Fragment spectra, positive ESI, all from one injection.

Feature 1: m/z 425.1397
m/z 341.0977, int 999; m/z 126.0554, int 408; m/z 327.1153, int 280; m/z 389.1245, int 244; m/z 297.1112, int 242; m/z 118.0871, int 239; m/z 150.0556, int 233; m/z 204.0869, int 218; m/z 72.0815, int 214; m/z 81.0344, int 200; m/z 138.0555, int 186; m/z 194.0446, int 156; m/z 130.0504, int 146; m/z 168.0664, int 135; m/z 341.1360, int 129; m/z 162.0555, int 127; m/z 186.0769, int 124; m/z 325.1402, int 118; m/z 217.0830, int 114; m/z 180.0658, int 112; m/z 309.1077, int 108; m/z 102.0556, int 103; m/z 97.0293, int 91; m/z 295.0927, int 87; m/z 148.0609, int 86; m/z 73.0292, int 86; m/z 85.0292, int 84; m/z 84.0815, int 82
Low-mass fragments fit 168.0664 C8H10NO3+, 148.0609 C5H10NO4+, 138.0555 C7H8NO2+, 130.0504 C5H8NO3+, 126.0554 C6H8NO2+, 118.0871 C5H12NO2+, 102.0556 C4H8NO2+, 97.0293 C5H5O2+, 85.0292 C4H5O2+, 84.0815 C5H10N+, 81.0344 C5H5O+, 73.0292 C3H5O2+, 72.0815 C4H10N+. Formula: undetermined. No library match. tR 1.8 min.

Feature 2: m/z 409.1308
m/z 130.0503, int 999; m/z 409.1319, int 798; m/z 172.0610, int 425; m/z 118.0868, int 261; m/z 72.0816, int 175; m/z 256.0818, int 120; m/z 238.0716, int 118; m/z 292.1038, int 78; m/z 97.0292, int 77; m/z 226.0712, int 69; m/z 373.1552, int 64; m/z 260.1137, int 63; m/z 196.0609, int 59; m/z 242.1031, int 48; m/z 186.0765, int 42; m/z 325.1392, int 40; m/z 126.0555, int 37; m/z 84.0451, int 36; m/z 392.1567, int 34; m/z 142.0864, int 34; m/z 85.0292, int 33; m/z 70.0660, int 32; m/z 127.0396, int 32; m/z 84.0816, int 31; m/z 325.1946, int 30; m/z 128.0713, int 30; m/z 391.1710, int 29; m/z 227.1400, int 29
Low-mass fragments fit 130.0503 C5H8NO3+, 118.0868 C5H12NO2+, 97.0292 C5H5O2+, 72.0816 C4H10N+. Formula: undetermined. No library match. tR 1.8 min.

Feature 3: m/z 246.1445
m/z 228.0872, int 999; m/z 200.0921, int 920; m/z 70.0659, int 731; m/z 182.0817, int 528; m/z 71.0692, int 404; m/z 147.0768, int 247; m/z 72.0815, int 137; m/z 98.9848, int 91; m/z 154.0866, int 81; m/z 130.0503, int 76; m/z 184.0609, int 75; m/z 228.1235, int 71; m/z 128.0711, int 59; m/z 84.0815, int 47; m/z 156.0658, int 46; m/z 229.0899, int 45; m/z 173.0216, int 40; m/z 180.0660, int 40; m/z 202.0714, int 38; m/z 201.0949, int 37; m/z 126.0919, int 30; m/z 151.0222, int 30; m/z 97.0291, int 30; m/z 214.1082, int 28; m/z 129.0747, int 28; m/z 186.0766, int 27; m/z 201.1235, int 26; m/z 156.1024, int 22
Best ion formula, uncertain: C10H20N3O4+. (p = 0.75). tR 1.8 min.
Possible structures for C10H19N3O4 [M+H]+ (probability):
10% H-Val-Gln-OH, CC(C)C(N)C(=O)NC(CCC(N)=O)C(=O)O
90% something else
Peak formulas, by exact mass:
200.0921: C9H14NO4+ (CH6N2 lost)
182.0817: C9H12NO3+ (CH8N2O lost)
156.0658: C7H10NO3+ (C3H10N2O lost)
154.0866: C8H12NO2+ (C2H8N2O2 lost)
147.0768: C5H11N2O3+ (C5H9NO lost)
130.0503: C5H8NO3+
128.0711: C6H10NO2+
84.0815: C5H10N+
72.0815: C4H10N+
70.0659: C4H8N+

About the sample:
Source given for the study: cereal vinegar sediment (food)
Mass spectrometer: Q Exactive HF-X
This injection: material: cereal vinegar sediment; extract: 80% methanol; method: positive mode, HSS T3, Q Exactive HF-X
Study: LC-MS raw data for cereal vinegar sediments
Keywords: cereal vinegar sediment, LC-MS
